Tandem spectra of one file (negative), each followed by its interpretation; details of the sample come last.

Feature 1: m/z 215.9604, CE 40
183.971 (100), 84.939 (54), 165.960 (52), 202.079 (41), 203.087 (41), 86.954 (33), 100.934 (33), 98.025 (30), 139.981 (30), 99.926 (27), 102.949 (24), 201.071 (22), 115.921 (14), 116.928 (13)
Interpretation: Likely inorganic or metal-containing ion. RT = 319 s

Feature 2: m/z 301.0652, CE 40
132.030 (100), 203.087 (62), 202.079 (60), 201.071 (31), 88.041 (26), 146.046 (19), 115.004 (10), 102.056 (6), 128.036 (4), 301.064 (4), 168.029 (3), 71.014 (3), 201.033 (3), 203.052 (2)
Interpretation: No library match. No formula scored well. RT = 322 s

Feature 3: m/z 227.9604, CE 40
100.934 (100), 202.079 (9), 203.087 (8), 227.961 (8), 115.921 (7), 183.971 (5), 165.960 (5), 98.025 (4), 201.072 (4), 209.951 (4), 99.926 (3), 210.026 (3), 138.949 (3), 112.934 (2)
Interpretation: Likely inorganic or metal-containing ion. RT = 319 s

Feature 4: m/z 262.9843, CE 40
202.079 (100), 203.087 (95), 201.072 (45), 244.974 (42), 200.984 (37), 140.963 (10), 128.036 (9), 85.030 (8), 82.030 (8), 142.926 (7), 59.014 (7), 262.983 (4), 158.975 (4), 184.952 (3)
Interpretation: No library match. No formula scored well. Mass differences fit H2O to 244.974. RT = 322 s

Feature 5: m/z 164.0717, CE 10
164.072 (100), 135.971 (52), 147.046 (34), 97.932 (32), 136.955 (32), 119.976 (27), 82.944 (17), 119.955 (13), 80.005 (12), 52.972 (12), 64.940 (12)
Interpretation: Ion formula C9H10NO2-; adduct and structure open. This scan alone may not settle the call. The spectrum may be mixed. RT = 321 s

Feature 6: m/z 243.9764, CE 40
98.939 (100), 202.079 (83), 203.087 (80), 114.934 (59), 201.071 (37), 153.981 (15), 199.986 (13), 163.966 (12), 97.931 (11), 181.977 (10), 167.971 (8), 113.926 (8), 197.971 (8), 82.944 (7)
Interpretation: Likely inorganic or metal-containing ion. RT = 321 s

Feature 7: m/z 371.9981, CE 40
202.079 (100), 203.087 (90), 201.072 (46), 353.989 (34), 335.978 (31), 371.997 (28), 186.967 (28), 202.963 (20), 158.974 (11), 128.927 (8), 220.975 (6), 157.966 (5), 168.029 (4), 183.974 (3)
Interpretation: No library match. No formula scored well. Mass differences fit H2O to 353.989, 2 H2O to 335.978. RT = 321 s

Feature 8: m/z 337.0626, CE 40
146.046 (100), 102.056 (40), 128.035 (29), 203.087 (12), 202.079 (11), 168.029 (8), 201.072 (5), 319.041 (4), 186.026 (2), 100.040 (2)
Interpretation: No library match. No formula scored well. RT = 319 s

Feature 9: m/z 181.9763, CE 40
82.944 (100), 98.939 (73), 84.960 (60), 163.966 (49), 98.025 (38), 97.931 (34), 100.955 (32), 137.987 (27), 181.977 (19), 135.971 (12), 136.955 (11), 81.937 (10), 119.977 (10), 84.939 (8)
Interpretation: Likely inorganic or metal-containing ion. RT = 320 s

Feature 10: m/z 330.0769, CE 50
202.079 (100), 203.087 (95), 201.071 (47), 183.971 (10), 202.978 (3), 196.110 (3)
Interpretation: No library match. Ranked ion formulas (unconfirmed): C20H12NO4- (score 0.86, explains 80%). The first would be C20H13NO4 as [M-H]-. RT = 320 s

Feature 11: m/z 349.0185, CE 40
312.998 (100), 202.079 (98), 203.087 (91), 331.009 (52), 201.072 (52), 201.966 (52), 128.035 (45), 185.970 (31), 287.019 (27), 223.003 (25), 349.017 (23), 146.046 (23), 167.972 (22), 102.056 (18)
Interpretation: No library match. No formula scored well. Mass differences fit H2O to 331.009, 2 H2O to 312.998. RT = 320 s

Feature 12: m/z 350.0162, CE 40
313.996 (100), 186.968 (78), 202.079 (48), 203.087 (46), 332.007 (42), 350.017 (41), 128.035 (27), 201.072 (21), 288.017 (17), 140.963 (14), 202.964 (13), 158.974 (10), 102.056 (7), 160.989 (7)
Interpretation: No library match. No formula scored well. Mass differences fit 2 H2O to 313.996. RT = 320 s

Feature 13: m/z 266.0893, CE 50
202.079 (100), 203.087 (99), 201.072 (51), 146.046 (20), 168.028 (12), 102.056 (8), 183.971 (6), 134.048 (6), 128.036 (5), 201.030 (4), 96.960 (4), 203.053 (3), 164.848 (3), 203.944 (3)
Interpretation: Tentative composition C10H12N5O4-. Much of the strong signal is not assigned to this ion. The spectrum may be mixed. RT = 321 s

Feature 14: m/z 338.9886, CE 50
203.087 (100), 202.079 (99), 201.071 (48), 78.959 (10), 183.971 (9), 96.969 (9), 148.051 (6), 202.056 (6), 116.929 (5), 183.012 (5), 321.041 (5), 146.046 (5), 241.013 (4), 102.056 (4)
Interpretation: Tentative composition C6H13O12P2-. Much of the strong signal is not assigned to this ion. The spectrum may be mixed. RT = 320 s

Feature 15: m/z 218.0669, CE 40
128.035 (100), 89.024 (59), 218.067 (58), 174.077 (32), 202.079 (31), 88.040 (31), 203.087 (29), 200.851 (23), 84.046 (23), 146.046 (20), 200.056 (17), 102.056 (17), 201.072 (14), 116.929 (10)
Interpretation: [M-H]- of C8H13NO6; best candidate, uncertain: N-lactoylglutamic acid, CC(O)C(=O)NC(CCC(=O)O)C(=O)O. Likely class: Carboxylic acids and derivatives. RT = 320 s.
Candidates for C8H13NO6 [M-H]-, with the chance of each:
  51% N-lactoylglutamic acid, CC(O)C(=O)NC(CCC(=O)O)C(=O)O
  14% 2-[(2-methoxyacetyl)amino]pentanedioic acid, COCC(=O)NC(CCC(=O)O)C(=O)O
  35% not listed
Peaks:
  m/z 84.046 C4H6NO- loss of C4H6O5
  m/z 88.040 C3H6NO2- loss of C5H6O4
  m/z 89.024 C3H5O3- loss of C5H7NO3
  m/z 102.056 C4H8NO2- loss of C4H4O4
  m/z 128.035 C5H6NO3- loss of C3H6O3
  m/z 146.046 C5H8NO4- loss of C3H4O2
  m/z 174.077 C7H12NO4- loss of CO2
  m/z 200.056 C8H10NO5- loss of H2O
  m/z 218.067 C8H12NO6- (precursor)

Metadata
Acquired on: Thermo Orbitrap Exploris 120
Preparation in this study: Cells extracted with cold 80% methanol, sonicated, dried under nitrogen and reconstituted. HILIC ( Atlantis Premier BEH Z-HILIC) on Orbitrap Exploris 120, negative ESI, m/z 70-1050, MS2 HCD.
Run type: pooled QC
Sample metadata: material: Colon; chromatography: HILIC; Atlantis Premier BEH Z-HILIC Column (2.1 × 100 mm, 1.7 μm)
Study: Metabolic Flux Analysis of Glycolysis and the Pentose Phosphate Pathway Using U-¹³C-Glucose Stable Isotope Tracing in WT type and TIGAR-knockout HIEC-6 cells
